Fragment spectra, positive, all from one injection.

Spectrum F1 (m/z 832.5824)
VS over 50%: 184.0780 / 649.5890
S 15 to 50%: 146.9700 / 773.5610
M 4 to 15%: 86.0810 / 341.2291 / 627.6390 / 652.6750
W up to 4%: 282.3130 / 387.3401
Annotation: Best ion formula, uncertain: C48H83NO8P+. A better scan would help confirm this. Some main peaks are unassigned, so the spectrum may be mixed. Observed at 1854 s.

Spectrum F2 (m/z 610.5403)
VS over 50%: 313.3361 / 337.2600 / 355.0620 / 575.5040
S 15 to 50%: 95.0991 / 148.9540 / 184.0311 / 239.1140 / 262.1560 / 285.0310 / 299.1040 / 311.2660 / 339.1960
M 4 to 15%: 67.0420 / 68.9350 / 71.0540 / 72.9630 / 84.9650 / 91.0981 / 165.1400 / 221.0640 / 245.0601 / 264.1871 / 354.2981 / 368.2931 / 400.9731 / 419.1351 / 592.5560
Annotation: Best ion formula, uncertain: C37H72NO5+. Observed at 1854 s.

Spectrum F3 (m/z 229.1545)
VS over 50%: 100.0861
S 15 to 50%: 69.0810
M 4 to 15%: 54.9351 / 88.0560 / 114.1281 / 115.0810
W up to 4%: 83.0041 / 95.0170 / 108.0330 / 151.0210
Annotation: Best ion formula, uncertain: C11H21N2O3+. A better scan would help confirm this. Some main peaks are unassigned, so the spectrum may be mixed. Observed at 1854 s.

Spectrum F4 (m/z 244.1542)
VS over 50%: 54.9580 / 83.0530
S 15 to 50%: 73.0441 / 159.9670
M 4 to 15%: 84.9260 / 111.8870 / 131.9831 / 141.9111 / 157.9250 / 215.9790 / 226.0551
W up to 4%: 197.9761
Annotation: Best ion formula, uncertain: C12H22NO4+. Some main peaks are unassigned, so the spectrum may be mixed. Observed at 1855 s.

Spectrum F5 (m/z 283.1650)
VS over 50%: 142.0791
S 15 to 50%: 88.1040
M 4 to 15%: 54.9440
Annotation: Best ion formula, uncertain: C14H23N2O4+. A better scan would help confirm this. Observed at 1854 s.

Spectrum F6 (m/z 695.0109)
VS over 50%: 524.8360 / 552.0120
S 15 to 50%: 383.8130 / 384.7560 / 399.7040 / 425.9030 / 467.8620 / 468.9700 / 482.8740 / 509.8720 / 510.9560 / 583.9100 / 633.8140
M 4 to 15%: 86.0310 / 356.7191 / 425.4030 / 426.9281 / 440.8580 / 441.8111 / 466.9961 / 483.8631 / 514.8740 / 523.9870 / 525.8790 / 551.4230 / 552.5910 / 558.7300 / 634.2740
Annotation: Reads as inorganic or metal-containing ion. Estimated probability 0.65. Observed at 1853 s.

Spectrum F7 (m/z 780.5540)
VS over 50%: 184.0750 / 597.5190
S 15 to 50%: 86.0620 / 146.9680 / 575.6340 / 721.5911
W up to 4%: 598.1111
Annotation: Likely formula C44H78NO8P ([M+H]+, ion C44H79NO8P+). Observed at 1854 s.

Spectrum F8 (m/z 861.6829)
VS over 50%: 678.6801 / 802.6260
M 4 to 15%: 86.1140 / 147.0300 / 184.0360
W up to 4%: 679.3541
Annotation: Probably SM 44:3;O2, C49H95N2O6P, as [M+Na]+. Another ion of the same compound would help confirm this. Estimated probability 0.83. Observed at 1855 s.

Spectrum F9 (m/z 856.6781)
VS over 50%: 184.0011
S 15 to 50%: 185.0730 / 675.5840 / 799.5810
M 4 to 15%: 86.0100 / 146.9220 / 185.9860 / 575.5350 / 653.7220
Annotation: Best ion formula, uncertain: C49H95NO8P+. Observed at 1853 s.

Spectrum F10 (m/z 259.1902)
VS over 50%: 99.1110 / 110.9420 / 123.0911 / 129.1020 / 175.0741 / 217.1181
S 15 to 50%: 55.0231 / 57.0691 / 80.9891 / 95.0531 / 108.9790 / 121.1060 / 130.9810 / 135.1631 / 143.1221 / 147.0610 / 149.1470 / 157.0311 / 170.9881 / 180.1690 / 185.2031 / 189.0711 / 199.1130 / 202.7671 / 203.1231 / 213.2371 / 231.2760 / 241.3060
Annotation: No confident match or formula. Observed at 1853 s.

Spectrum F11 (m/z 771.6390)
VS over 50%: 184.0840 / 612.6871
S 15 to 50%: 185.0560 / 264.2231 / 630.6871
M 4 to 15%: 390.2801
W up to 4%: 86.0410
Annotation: Best ion formula, uncertain: C44H88N2O6P+. A better scan would help confirm this. Observed at 1853 s.

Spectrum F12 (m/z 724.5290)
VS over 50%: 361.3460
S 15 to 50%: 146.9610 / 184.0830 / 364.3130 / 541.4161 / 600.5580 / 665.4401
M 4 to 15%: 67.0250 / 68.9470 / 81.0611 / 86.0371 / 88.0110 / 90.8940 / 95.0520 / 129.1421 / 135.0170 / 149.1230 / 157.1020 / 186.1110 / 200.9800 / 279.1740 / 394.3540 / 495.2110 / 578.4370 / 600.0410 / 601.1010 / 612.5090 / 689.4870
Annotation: Best ion formula, uncertain: C41H75NO7P+. A better scan would help confirm this. Observed at 1853 s.

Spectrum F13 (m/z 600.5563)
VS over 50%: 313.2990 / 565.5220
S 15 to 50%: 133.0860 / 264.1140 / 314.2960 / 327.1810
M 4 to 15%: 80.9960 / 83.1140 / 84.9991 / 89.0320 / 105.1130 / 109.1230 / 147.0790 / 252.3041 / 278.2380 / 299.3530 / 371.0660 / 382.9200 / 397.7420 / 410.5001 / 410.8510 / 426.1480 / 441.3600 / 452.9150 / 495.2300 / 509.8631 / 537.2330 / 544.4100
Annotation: Best ion formula, uncertain: C36H74NO5+. Observed at 1854 s.

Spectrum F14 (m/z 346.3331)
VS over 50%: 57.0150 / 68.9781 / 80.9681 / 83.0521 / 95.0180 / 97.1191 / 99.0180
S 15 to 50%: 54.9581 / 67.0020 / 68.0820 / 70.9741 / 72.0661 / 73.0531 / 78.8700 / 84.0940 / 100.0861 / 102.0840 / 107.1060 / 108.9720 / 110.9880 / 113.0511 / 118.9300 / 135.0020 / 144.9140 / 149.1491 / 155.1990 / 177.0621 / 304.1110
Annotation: No annotation. Observed at 1854 s.

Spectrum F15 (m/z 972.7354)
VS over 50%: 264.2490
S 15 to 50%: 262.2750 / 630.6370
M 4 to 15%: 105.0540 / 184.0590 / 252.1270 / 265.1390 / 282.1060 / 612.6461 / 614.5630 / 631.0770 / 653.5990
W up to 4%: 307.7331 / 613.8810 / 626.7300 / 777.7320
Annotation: Best ion formula, uncertain: C54H102NO13+. A better scan would help confirm this. Some main peaks are unassigned, so the spectrum may be mixed. Observed at 1853 s.

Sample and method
Source: Homo sapiens
Instrument: Orbitrap Eclipse
This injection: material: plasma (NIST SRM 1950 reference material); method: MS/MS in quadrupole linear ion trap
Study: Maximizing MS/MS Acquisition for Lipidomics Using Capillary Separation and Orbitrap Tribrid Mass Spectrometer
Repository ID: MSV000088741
